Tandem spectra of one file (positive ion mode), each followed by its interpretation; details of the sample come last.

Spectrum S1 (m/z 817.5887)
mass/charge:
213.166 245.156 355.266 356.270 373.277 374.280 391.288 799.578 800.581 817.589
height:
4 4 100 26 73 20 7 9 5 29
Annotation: Composition C48H81O10+; not identified further. Observed at 272 s.

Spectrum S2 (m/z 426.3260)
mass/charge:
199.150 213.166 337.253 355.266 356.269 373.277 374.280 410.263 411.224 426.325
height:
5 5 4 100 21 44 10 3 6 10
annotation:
- - - [C24H35O2+ loss of H9NO3] - [C24H37O3+ loss of 2 H2O + NH3] - - - [C24H44NO5+ precursor]
Annotation: [M+NH4]+ of C24H40O5; probably cholic acid, CC(CCC(=O)O)C1CCC2C3C(O)CC4CC(O)CCC4(C)C3CC(O)C12C or a near isomer. Likely class: Steroids and steroid derivatives. Estimated probability 0.84. Observed at 274 s.
Possible structures for C24H40O5 [M+NH4]+ (probability): 0.30 cholic acid, CC(CCC(=O)O)C1CCC2C3C(O)CC4CC(O)CCC4(C)C3CC(O)C12C; 0.09 avicholic acid, CC(CCC(=O)O)C1C(O)CC2C3C(O)CC4CC(O)CCC4(C)C3CCC21C; 0.08 1,3,12-Trihydroxycholan-24-oic acid, CC(CCC(=O)O)C1CCC2C3CCC4CC(O)CC(O)C4(C)C3CC(O)C12C; 0.06 Cygnocholic acid, CC(CCC(=O)O)C1CC(O)C2C3C(O)CC4CC(O)CCC4(C)C3CCC12C; 0.06 1beta,3alpha,7alpha-Trihydroxy-5beta-cholan-24-oic Acid, CC(CCC(=O)O)C1CCC2C3C(O)CC4CC(O)CC(O)C4(C)C3CCC12C; 0.41 not listed

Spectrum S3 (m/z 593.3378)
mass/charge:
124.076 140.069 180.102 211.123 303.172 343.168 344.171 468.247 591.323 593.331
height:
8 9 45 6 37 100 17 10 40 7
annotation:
[C7H10NO+] - [C10H14NO2+] [C14H15N2+] [C17H23N2O3+] - - [C26H34N3O5+ loss of C7H11NO] - [C33H45N4O6+ precursor]
Annotation: [M+H]+ of C33H44N4O6; best candidate, uncertain: Urobilinogen, CCC1=C(C)C(Cc2[nH]c(Cc3[nH]c(CC4NC(=O)C(C)=C4CC)c(C)c3CCC(=O)O)c(CCC(=O)O)c2C)NC1=O. Likely class: Tetrapyrroles and derivatives. Estimated probability 0.59. Observed at 280 s.
Possible structures for C33H44N4O6 [M+H]+ (probability): 0.59 Urobilinogen, CCC1=C(C)C(Cc2[nH]c(Cc3[nH]c(CC4NC(=O)C(C)=C4CC)c(C)c3CCC(=O)O)c(CCC(=O)O)c2C)NC1=O; 0.05 CCC1=C(C)C(Cc2[nH]c(Cc3[nH]c(CC4NC(=O)C(CC)=C4C)c(C)c3CCC(=O)O)c(CCC(=O)O)c2C)NC1=O; 0.36 not listed

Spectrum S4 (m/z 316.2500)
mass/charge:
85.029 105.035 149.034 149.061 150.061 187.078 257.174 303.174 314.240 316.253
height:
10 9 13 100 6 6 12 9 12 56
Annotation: Small ions: 85.029 C4H5O2+. Formula candidates: C17H34NO4+ (45% of fragment height). Observed at 259 s.

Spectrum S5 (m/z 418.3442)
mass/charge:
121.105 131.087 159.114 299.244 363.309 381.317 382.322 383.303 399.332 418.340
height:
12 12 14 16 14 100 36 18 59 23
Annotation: No confident match or formula. Observed at 281 s.

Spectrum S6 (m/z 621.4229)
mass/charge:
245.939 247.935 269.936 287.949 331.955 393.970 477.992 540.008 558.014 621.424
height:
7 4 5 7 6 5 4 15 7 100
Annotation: Composition C30H62NaO11+; not identified further. This ion alone may not settle the call. Observed at 291 s.

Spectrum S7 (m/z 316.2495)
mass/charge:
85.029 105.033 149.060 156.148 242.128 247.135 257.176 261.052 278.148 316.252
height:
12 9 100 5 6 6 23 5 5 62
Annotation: Precursor loses C3H9N to 257.176. Small ions: 85.029 C4H5O2+. Observed at 260 s.

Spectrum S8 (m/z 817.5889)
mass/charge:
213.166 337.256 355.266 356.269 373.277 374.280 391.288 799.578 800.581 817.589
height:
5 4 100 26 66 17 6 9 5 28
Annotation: Composition C48H81O10+; not identified further. Observed at 271 s.

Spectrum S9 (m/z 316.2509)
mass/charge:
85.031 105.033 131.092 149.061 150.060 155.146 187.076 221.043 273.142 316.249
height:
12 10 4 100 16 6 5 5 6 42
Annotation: Composition C17H34NO4+; not identified further. A better scan would help confirm this. Observed at 258 s.

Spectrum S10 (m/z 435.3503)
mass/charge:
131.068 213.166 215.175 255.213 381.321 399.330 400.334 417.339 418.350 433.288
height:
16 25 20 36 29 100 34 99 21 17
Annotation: Composition C27H47O4+; not identified further. A better scan would help confirm this. Observed at 278 s.

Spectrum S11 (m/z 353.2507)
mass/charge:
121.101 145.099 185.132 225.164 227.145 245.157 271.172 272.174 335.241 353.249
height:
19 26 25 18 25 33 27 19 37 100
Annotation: Ion formula probably C24H33O2+. A better scan would help confirm this. Observed at 253 s.

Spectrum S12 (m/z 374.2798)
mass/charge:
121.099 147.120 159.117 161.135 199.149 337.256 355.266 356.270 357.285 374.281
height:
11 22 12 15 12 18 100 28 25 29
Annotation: Small ions: 159.117 C12H15+. Formula candidates: C20H41NO3P+ (46% of fragment height). Observed at 266 s.

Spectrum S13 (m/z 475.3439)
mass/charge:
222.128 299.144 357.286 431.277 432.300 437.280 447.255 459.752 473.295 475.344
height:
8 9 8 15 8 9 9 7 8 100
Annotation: Ion formula probably C29H47O5+. A better scan would help confirm this. Observed at 276 s.

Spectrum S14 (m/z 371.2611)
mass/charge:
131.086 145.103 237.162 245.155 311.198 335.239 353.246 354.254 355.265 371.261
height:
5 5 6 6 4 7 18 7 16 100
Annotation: Ion formula probably C24H35O3+. Observed at 269 s.

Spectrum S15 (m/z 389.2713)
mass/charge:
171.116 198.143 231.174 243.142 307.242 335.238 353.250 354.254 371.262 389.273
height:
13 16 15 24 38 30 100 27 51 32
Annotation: Ion formula probably C24H37O4+. May be an in-source fragment. Observed at 255 s.

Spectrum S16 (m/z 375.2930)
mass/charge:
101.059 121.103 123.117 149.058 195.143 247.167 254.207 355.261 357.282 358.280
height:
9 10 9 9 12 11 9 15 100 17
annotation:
[C5H9O2+] - [C9H15+] - - - - - [C24H37O2+ loss of H2O] -
Annotation: Composition C24H39O3+; not identified further. A better scan would help confirm this. Estimated probability 0.96. Observed at 263 s.

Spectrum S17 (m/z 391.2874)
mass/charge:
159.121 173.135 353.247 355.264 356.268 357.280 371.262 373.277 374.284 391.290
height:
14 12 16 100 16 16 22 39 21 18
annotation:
- - - [C24H35O2+ loss of 2 H2O] - - - [C24H37O3+ loss of H2O] - -
Annotation: Ion formula probably C24H39O4+. Likely class: Steroids and steroid derivatives. Estimated probability 0.80. Observed at 265 s.

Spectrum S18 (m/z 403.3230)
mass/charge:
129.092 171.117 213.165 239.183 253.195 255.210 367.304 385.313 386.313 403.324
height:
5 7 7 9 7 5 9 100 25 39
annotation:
[C7H13O2+] [C13H15+] [C16H21+ loss of C10H22O3] - - [C19H27+ loss of C7H16O3] - [C26H41O2+ loss of H2O] - [C26H43O3+ precursor]
Annotation: [M+H-2H2O]+ of C26H46O5; a weak lead is CC(CCC(O)CCO)C1CCC2C3C(O)CC4CC(O)CCC4(C)C3CC(O)C12C or something close to it. Likely class: Steroids and steroid derivatives. Estimated probability 0.63. Observed at 267 s.

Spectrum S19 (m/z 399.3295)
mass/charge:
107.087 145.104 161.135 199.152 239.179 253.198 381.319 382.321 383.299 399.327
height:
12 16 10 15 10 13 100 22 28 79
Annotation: Composition C27H43O2+; not identified further. A better scan would help confirm this. Observed at 280 s.

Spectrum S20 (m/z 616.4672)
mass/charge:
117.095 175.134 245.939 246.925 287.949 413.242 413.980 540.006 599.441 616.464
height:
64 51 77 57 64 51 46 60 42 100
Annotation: Ion formula probably C30H66NO11+. A better scan would help confirm this. Some main peaks are unassigned, so the spectrum may be mixed. Observed at 292 s.

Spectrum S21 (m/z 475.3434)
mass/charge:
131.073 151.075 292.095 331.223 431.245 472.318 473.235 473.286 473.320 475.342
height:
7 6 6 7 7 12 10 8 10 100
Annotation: Ion formula probably C29H47O5+. A better scan would help confirm this. Observed at 281 s.

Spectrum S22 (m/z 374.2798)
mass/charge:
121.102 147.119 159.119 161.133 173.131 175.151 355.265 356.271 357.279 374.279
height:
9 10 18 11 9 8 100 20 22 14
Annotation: Small ions: 161.133 C12H17+, 121.102 C9H13+. Observed at 265 s.

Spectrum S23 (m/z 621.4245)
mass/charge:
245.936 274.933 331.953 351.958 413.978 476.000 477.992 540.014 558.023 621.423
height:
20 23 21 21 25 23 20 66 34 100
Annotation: Ion formula probably C30H62NaO11+. This ion alone may not settle the call. Some main peaks are unassigned, so the spectrum may be mixed. Observed at 289 s.

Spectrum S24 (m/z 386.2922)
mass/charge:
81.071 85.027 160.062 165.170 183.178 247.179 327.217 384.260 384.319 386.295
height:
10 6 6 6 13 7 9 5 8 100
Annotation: Precursor loses C3H9N to 327.217. Small ions: 81.071 C6H9+. Observed at 286 s.

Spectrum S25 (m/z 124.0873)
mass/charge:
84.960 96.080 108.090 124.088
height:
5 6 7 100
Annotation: Ion formula probably C6H10N3+. A better scan would help confirm this. Observed at 295 s.

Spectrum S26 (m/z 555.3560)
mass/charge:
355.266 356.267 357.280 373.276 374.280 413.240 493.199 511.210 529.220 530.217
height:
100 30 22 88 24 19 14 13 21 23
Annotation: C30H51O9+; most likely C30H50O9 as [M+H]+. No structure assigned. Observed at 269 s.

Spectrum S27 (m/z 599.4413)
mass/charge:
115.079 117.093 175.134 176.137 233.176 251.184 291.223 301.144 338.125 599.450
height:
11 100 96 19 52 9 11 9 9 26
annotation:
- - [C9H19O3+] - [C12H25O4+] [C12H27O5+] - - - -
Annotation: Composition C30H63O11+; not identified further. A better scan would help confirm this. Estimated probability 0.95. Observed at 292 s.

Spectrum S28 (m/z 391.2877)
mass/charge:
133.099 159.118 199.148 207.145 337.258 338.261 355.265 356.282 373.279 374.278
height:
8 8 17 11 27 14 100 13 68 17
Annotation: Composition C24H39O4+; not identified further. A better scan would help confirm this. Observed at 294 s.

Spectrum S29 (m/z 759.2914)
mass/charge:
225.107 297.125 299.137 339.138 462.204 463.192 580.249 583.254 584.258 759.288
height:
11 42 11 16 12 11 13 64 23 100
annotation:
[C7H17N2O6+] [C17H17N2O3+] - - - - - - - [C39H43N4O12+ precursor]
Annotation: C39H43N4O12+; most likely C39H42N4O12 as [M+H]+. No structure assigned. A better scan would help confirm this. Estimated probability 0.73. Observed at 258 s.

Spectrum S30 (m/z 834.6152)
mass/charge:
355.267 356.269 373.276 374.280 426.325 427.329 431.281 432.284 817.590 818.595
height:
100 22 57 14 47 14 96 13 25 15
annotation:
- - [C24H37O3+] - [C24H44NO5+] - [C26H39O5+] - - -
Annotation: Composition C48H84NO10+; not identified further. Likely class: Steroids and steroid derivatives. Estimated probability 0.97. Observed at 273 s.

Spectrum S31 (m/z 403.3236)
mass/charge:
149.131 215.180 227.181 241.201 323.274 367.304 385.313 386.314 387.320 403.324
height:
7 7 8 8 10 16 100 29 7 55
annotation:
- [C16H23+ loss of C10H20O3] [C17H23+ loss of C9H20O3] - [C24H35+ loss of C2H8O3] - [C26H41O2+ loss of H2O] - - [C26H43O3+ precursor]
Annotation: Composition C26H43O3+; not identified further. A better scan would help confirm this. Estimated probability 0.96. Observed at 268 s.

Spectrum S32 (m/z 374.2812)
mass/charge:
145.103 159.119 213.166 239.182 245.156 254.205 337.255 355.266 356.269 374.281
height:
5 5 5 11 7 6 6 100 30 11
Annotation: Formula candidates: C20H41NO3P+ (87% of fragment height). Observed at 274 s.

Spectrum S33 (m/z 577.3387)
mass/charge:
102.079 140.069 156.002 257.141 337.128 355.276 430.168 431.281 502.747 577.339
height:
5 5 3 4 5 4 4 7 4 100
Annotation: Composition C30H50NaO9+; not identified further. This ion alone may not settle the call. Observed at 268 s.

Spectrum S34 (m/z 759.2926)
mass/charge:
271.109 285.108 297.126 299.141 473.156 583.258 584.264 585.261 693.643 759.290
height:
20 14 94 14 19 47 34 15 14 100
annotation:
[C15H15N2O3+] [C12H17N2O6+] - [C17H19N2O3+] - - - - - [C39H43N4O12+ precursor]
Annotation: C39H43N4O12+; most likely C39H42N4O12 as [M+H]+. No structure assigned. Likely class: Tetrapyrroles and derivatives. A better scan would help confirm this. Estimated probability 0.75. Observed at 257 s.

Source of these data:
Organism: Homo sapiens
MS platform: impact
Preparation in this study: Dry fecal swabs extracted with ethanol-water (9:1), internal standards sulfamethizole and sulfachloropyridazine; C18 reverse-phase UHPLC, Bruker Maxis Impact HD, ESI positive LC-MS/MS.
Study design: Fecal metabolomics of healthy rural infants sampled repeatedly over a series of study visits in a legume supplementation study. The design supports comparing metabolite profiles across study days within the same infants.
Sample metadata: method: C18 reverse phase, ESI positive, Maxis Impact HD; time: day 6; extract: ethanol-water (9:1); material: feces; clinical group: healthy
Project: Malawi Legume Study
MassIVE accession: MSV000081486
